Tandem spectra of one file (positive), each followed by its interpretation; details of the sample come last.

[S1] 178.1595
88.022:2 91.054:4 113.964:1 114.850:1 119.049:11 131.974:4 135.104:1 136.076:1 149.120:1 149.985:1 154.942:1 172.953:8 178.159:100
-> Small ions: 91.054 C7H7+. Commonly read as 91.054 (benzyl or tropylium), though other structures fit. Retention 8.8 min.

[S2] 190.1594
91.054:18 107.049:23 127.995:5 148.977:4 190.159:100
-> Tentative composition C13H20N+. Retention 8.8 min.

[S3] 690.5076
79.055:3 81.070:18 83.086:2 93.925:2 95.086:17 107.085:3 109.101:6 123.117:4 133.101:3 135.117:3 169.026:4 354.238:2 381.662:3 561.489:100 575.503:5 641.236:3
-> Likely formula C37H69O8P ([M+NH4]+, ion C37H73NO8P+). Likely class: Glycerophospholipids. (p = 0.90). Retention 7.2 min.
Peak formulas, by exact mass: m/z 561.489 C36H65O4+ | m/z 109.101 C8H13+ | m/z 95.086 C7H11+ | m/z 81.070 C6H9+
Candidates for C37H69O8P [M+NH4]+, with the chance of each: CCCCCC=CCC=CCCCCCCCC(=O)OC(COC(=O)CCCCCCCCCCCCCC)COP(=O)(O)OC, p=47% | CCCCCC=CCC=CCCCCCCCCCC(=O)OC(COC(=O)CCCCCCCCCCCC)COP(=O)(O)OC, p=5% | CCCC=CCC=CCCCCCCCC(=O)OC(COC(=O)CCCCCCCCCCCCCCCC)COP(=O)(O)OC, p=4% | CCCCCC=CCC=CCCCCCCCC(=O)OCC(COP(=O)(O)OC)OC(=O)CCCCCCCCCCCCCC (in silico), p=3% | something else, p=41%

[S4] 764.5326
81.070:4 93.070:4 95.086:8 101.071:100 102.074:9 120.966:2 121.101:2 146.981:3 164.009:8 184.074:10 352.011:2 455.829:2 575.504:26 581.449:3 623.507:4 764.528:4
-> Small ions: 101.071 C4H9N2O+, 95.086 C7H11+. Retention 7.7 min.

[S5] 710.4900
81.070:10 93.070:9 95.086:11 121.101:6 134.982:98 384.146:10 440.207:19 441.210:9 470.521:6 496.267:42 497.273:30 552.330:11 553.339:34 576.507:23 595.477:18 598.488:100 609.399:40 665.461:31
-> Small ions: 121.101 C9H13+, 95.086 C7H11+, 93.070 C7H9+, 81.070 C6H9+. Retention 7.6 min.

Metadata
Organism or sample type: Cucumis melo
MS platform: Q Exactive
Time: 5 days after seed treatment
Root section: mitad
Extract: methanol
Material: radicle section (root)
Treatment: untreated seeds (control)
Data set: Roots metabolome analysis bacteria
Keywords: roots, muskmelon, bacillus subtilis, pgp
